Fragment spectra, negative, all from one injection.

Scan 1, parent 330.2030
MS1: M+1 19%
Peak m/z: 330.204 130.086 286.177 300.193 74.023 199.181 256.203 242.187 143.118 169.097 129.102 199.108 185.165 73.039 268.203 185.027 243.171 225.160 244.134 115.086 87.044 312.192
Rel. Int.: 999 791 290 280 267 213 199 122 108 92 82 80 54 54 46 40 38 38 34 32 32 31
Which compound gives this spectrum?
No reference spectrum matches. Formula: undetermined. Low-mass fragments fit 143.118 C7H15N2O-, 130.086 C6H12NO2-, 74.023 C2H4NO2-. Often a marker: 74.023 (glycinate); isomers are possible. It comes off at 129 s. CE 35.

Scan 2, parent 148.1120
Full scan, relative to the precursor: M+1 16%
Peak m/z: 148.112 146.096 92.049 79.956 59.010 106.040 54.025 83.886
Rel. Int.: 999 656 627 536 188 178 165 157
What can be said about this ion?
Tentative composition C10H14N-. A better scan would help confirm this. It comes off at 130 s. CE 35.

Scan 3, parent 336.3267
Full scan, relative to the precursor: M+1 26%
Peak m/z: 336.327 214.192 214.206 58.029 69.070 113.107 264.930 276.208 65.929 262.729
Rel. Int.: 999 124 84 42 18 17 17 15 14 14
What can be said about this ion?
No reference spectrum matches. Formula: undetermined. Low-mass fragments fit 113.107 C6H13N2-, 69.070 C5H9-, 58.029 C2H4NO-. It comes off at 131 s. CE 35.

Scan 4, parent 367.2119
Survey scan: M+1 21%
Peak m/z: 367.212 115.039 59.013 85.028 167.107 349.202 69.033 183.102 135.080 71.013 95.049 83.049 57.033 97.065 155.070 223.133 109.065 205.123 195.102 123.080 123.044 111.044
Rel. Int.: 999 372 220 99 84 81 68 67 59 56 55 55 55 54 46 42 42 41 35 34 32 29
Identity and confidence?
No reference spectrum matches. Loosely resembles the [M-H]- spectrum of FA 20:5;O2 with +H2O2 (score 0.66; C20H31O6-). Formula: undetermined. Low-mass fragments fit 115.039 C5H7O3-, 85.028 C4H5O2-, 59.013 C2H3O2-. It comes off at 135 s. CE 35.

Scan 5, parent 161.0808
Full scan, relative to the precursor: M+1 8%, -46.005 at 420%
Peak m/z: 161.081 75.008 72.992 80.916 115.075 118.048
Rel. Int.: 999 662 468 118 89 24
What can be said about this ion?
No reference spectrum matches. Candidate ion formulas, none certain: C7H13O4- (score 0.89, explains 73%). Neutral losses: CH2O2 to 115.075. Low-mass fragments fit 115.075 C6H11O2-, 75.008 C2H3O3-, 72.992 C2HO3-. It comes off at 135 s. CE 35.

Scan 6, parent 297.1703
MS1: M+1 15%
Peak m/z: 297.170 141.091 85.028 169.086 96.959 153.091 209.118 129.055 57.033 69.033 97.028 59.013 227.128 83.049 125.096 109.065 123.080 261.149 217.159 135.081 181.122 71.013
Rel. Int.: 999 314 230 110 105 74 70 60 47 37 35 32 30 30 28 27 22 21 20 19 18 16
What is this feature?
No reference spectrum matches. Formula: undetermined. Low-mass fragments fit 153.091 C9H13O2-, 141.091 C8H13O2-, 85.028 C4H5O2-. It comes off at 136 s. CE 35.

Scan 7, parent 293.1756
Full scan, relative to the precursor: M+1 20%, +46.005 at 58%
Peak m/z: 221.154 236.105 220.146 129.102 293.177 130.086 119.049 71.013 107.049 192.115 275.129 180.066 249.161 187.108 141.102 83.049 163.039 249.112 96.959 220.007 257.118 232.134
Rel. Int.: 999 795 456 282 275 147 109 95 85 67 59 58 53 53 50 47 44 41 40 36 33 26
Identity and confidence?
Ion formula C17H25O4-; adduct and structure open. A better scan would help confirm this. It comes off at 136 s. CE 35.

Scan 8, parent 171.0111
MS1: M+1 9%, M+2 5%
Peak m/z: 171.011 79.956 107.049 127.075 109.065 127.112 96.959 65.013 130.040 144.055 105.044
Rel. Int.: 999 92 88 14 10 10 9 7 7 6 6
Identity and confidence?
Likely p-Toluenesulfonic acid, Cc1ccc(S(=O)(=O)O)cc1 (C7H8O3S, [M-H]-). Class: Benzene and substituted derivatives. A better scan would help confirm this. Estimated probability 0.81. It comes off at 136 s. CE 35.
Candidates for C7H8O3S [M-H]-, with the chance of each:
- 81% p-Toluenesulfonic acid, Cc1ccc(S(=O)(=O)O)cc1
- 5% 2-Methylbenzenesulfonic acid, Cc1ccccc1S(=O)(=O)O
- 14% not listed

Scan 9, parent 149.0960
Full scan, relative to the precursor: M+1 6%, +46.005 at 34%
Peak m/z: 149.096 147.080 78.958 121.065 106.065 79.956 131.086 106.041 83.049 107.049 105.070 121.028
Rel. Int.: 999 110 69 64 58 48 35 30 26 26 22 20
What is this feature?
Tentative composition C10H13O-. Possibly formed in the source. It comes off at 138 s. CE 35.

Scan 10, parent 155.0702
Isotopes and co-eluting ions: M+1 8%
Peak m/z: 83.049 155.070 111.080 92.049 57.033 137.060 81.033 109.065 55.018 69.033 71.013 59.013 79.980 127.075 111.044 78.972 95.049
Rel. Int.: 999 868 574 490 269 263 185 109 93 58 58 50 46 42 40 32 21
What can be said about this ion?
Tentative composition C8H11O3-. Estimated probability 0.79. It comes off at 139 s. CE 35.

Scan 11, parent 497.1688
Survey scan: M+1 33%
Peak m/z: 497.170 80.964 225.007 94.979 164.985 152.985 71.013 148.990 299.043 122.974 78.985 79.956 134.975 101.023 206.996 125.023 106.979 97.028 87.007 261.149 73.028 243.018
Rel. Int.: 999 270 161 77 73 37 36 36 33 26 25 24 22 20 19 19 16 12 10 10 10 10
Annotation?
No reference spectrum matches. Formula: undetermined. Low-mass fragments fit 125.023 C6H5O3-, 101.023 C4H5O3-, 71.013 C3H3O2-. It comes off at 139 s. CE 35.

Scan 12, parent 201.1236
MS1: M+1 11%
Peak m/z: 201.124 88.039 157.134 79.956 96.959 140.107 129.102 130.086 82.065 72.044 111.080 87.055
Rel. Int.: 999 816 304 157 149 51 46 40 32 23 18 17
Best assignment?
Likely Ala-Leu, CC(C)CC(NC(=O)C(C)N)C(=O)O or a close isomer (C9H18N2O3, [M-H]-). Class: Carboxylic acids and derivatives. Estimated probability 0.75. It comes off at 142 s. CE 35.
Candidates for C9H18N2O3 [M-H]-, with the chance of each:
- 75% Ala-Leu, CC(C)CC(NC(=O)C(C)N)C(=O)O
- 3% Ala-Ile, CCC(C)C(NC(=O)C(C)N)C(=O)O
- 22% not listed

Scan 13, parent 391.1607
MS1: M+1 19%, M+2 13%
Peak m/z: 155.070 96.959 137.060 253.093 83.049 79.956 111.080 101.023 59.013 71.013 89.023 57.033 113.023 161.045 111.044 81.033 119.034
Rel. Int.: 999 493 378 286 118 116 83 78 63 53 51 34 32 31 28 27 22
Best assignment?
Assigned ions: 155.070 C8H11O3-, 137.060 C8H9O2-. Tentative composition C17H27O10-. Estimated probability 0.78. It comes off at 142 s. CE 35.

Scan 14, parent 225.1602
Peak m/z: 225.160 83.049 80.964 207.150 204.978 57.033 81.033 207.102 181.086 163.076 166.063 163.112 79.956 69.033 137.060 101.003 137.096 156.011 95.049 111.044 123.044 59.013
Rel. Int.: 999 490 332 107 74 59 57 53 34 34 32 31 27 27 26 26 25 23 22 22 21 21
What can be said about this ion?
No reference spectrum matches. Formula: undetermined. Low-mass fragments fit 163.112 C11H15O-, 137.096 C9H13O-, 57.033 C3H5O-. The spectrum may be mixed. It comes off at 143 s. CE 35.

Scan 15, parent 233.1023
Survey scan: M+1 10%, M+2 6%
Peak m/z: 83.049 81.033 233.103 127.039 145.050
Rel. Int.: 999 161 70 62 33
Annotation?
Tentative composition C10H17O6-. Class: Hydroxy acids and derivatives. Estimated probability 0.72. It comes off at 143 s. CE 35.
Candidates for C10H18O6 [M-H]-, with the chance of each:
- 16% 6-[2-(2-hydroxyethoxy)ethoxy]-6-oxohexanoic acid, O=C(O)CCCCC(=O)OCCOCCO
- 3% 6-(2,4-dihydroxybutoxy)-6-oxohexanoic acid, O=C(O)CCCCC(=O)OCC(O)CCO
- 81% not listed

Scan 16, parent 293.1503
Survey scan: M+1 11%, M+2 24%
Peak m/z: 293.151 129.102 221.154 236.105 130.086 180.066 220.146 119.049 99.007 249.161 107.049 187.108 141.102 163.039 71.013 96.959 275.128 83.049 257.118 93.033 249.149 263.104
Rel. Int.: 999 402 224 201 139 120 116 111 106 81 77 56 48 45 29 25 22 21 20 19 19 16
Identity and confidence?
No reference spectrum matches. Formula: undetermined. Low-mass fragments fit 130.086 C6H12NO2-, 129.102 C6H13N2O-, 99.007 C4H3O3-. It comes off at 143 s. CE 35.

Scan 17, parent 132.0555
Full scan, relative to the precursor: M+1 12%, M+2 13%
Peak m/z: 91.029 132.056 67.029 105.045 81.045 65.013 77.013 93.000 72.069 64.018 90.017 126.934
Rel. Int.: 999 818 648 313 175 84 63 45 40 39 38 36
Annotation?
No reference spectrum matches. Formula: undetermined. Neutral losses: HCN to 105.045. Low-mass fragments fit 105.045 C6H5N2-, 91.029 C5H3N2-. It comes off at 148 s. CE 35.

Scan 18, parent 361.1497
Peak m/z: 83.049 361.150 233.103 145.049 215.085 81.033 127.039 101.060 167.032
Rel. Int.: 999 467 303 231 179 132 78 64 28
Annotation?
Tentatively O=C(O)CCCCC(=O)OCCOCCOC(=O)CCCCC(=O)O or a related isomer (C16H26O9, [M-H]-). Estimated probability 0.52. It comes off at 149 s. CE 35.
Candidates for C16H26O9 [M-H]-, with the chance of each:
- 39% O=C(O)CCCCC(=O)OCCOCCOC(=O)CCCCC(=O)O
- 61% not listed

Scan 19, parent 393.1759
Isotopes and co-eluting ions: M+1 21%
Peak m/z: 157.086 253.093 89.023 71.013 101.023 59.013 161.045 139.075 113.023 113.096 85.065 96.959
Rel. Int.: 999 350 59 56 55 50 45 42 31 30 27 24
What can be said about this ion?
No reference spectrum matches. Candidate ion formulas, none certain: C18H25N4O6- (score 0.08, explains 91%). Low-mass fragments fit 157.086 C8H13O3-, 89.023 C3H5O3-, 71.013 C3H3O2-. It comes off at 150 s. CE 35.

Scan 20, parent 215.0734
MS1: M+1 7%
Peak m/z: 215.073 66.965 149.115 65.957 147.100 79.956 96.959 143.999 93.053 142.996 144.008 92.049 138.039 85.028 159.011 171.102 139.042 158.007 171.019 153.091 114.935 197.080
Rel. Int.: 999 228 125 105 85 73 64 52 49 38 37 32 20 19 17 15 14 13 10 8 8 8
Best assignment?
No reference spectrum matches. Formula: undetermined. Low-mass fragments fit 85.028 C4H5O2-. It comes off at 151 s. CE 35.

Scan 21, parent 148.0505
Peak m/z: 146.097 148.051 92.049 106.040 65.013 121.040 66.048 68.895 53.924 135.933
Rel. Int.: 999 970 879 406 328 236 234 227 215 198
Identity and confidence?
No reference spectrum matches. Formula: undetermined. Neutral losses: C2H2O to 106.040. Low-mass fragments fit 92.049 C6H6N-. It comes off at 151 s. CE 35.

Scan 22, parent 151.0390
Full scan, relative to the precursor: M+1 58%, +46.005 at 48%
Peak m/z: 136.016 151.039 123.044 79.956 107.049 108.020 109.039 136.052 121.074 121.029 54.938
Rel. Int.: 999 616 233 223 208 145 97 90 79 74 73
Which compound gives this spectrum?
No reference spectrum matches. Formula: undetermined. Neutral losses: CO to 123.044, CO2 to 107.049. Low-mass fragments fit 123.044 C7H7O2-, 109.039 C5H5N2O-, 107.049 C7H7O-. It comes off at 155 s. CE 35.

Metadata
Instrument: Q Exactive
Study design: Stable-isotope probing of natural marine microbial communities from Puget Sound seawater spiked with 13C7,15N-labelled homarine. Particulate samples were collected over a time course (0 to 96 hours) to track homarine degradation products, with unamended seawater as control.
Latitude and longitude as deposited: 48.15 N, 123.01 W
Setting: Puget Sound seawater, 8 m depth, summer
Material: marine particulate matter on filter
Treatment: 13C7,15N-labelled homarine
Dose: 90 nM
Method: HILIC negative mode DDA
Time: 96 hours
Project: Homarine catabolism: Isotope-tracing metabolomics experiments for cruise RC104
